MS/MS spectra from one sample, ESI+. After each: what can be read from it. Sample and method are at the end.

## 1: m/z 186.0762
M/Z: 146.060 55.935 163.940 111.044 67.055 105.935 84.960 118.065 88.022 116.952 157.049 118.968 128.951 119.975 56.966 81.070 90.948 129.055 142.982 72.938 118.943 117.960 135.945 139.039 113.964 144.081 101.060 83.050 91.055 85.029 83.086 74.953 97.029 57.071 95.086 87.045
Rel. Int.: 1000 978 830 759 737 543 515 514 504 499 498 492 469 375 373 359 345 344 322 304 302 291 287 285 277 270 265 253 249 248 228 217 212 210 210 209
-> Mass differences fit C2H5NO2 to 111.044. By mass alone: 118.065 C8H8N+, 111.044 C6H7O2+, 101.060 C5H9O2+, 97.029 C5H5O2+, 87.045 C4H7O2+, 85.029 C4H5O2+, 83.086 C6H11+, 83.050 C5H7O+, 81.070 C6H9+, 67.055 C5H7+, 57.071 C4H9+. No confident formula. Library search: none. tR 1.8 min.

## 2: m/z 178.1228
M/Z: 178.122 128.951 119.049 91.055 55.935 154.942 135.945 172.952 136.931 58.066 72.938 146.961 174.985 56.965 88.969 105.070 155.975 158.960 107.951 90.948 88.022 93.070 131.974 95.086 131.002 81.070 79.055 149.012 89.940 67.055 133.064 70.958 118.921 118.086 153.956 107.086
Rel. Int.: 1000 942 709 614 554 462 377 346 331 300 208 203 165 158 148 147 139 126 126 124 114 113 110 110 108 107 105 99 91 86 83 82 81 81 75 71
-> The ion is C11H16NO+. A better scan would help confirm this. Much of the strong signal is not assigned to this ion. tR 1.8 min.

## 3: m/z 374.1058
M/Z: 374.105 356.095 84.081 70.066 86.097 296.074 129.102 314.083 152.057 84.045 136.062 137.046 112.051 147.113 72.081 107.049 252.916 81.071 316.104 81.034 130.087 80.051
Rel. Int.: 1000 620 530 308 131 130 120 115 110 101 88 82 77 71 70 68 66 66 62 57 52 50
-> By mass alone: 147.113 C6H15N2O2+, 130.087 C6H12NO2+, 112.051 C4H6N3O+, 86.097 C5H12N+, 84.081 C5H10N+, 84.045 C4H6NO+, 81.071 C6H9+, 81.034 C5H5O+, 72.081 C4H10N+, 70.066 C4H8N+. Often a marker: 86.097 (leucine or isoleucine immonium), 84.081 (lysine or pipecolate immonium), 84.045 (glutamate or glutamine fragment); isomers are possible. No confident formula. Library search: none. tR 1.9 min.

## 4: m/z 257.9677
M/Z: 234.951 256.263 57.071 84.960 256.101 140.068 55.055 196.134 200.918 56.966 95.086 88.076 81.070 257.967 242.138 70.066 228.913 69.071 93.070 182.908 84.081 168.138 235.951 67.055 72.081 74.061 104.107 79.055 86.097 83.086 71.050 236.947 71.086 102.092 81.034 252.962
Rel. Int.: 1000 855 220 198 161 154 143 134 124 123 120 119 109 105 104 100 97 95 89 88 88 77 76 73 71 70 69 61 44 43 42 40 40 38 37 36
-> By mass alone: 57.071 C4H9+, 55.055 C4H7+. No confident formula. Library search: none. tR 1.9 min.

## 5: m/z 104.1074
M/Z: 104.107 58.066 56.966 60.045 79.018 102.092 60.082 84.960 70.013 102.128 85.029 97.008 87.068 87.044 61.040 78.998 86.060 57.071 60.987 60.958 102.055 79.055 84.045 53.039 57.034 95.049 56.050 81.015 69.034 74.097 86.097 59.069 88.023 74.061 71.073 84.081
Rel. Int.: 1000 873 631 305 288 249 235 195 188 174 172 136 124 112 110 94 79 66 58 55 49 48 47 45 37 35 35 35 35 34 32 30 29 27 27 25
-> Best ion formula, uncertain: C5H14NO+. tR 1.9 min.

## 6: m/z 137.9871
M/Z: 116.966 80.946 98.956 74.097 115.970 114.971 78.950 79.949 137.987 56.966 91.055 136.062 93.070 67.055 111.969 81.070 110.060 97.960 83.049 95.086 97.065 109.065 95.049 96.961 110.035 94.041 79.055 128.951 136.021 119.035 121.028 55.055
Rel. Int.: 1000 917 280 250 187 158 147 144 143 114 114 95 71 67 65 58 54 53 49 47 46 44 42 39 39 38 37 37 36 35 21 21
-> Reads as inorganic or metal-containing ion. A better scan would help confirm this. tR 1.9 min.

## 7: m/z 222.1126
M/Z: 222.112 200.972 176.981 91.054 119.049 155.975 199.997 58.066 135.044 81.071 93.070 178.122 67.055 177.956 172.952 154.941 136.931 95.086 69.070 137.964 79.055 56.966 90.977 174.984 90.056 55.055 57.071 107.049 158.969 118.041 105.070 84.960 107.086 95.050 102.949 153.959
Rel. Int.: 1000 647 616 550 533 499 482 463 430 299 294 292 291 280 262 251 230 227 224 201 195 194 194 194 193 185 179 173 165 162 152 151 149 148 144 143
annotation: [C12H16NO3+ (precursor)] - - [C7H7+] [C8H7O+] - - [C3H8N+] [C8H7O2+] [C6H9+] [C7H9+] [C11H16NO+] [C5H7+] - - - - [C7H11+] [C5H9+] - [C6H7+] - - - [C3H8NO2+] [C4H7+] [C4H9+] [C7H7O+] - [C8H6O+•] [C8H9+] - [C8H11+] [C6H7O+] - -
-> The ion is C12H16NO3+. A better scan would help confirm this. tR 1.9 min.

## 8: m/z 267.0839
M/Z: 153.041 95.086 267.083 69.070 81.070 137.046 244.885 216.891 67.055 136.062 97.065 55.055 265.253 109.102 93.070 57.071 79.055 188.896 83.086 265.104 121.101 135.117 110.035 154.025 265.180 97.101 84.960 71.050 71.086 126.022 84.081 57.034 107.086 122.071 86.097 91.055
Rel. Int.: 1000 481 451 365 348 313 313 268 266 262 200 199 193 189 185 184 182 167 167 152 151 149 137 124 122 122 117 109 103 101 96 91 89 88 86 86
annotation: [C5H5N4O2+] - [C12H12N4NaO2+ (precursor)] [C5H9+] [C6H9+] [C5H5N4O+] - - [C5H7+] - [C6H9O+] [C4H7+] - - [C7H9+] [C4H9+] [C6H7+] - - - - - [C4H4N3O+] - - - - [C4H7O+] - - - [C3H5O+] [C8H11+] [C6H8N3+] - [C7H7+]
-> [2M+Na]+ of C6H6N2O; best candidate, uncertain: Nicotinamide, NC(=O)c1cccnc1. Another ion of the same compound would help confirm this. tR 1.9 min.

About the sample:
Organism or sample type: Mus musculus
Mass spectrometer: Q Exactive
Preparation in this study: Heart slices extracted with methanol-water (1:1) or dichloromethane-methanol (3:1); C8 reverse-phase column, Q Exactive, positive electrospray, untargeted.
Material: heart slices
Latitude and longitude as deposited: 35.19 N, 97.44 W
Method: C8 column, positive mode, Q Exactive
Extract: methanol-water (1:1)
Study: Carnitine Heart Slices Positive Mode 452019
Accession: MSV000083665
